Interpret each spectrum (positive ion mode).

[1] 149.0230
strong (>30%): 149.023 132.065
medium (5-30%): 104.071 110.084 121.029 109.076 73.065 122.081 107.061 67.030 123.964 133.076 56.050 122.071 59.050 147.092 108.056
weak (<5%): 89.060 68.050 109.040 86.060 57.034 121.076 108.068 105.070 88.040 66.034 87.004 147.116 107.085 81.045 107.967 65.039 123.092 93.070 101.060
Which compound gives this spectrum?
Low-mass fragments fit 88.040 C3H6NO2+, 86.060 C4H8NO+, 67.030 C3H3N2+, 65.039 C5H5+, 57.034 C3H5O+. RT = 16.9 min

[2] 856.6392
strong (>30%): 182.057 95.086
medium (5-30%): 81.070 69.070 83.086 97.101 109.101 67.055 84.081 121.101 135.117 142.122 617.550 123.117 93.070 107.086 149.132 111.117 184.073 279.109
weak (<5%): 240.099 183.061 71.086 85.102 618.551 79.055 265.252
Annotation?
Low-mass fragments fit 97.101 C7H13+, 95.086 C7H11+, 83.086 C6H11+, 81.070 C6H9+, 69.070 C5H9+. RT = 17.0 min

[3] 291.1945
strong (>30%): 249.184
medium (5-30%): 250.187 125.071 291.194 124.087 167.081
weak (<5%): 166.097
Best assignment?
Low-mass fragments fit 124.087 C6H10N3+. RT = 17.0 min

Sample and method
Organism or sample type: Nostoc punctiforme
Mass spectrometer: Q Exactive
Study design: Nostoc punctiforme wild type and a pks2 knockout mutant were grown on nitrogen-replete (BG11) and nitrogen-free (BG110) agar. Colonies and surrounding agar were extracted to compare metabolite profiles between mutant and wild type.
Preparation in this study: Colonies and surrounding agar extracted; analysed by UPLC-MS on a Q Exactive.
Run details: strain: ATCC 29133 (PCC 73102); extract: colony and surrounding agar; genotype: pks2 knockout; medium: BG11 agar (with nitrogen)
Study: Nostoc punctiforme ATCC 29133
MassIVE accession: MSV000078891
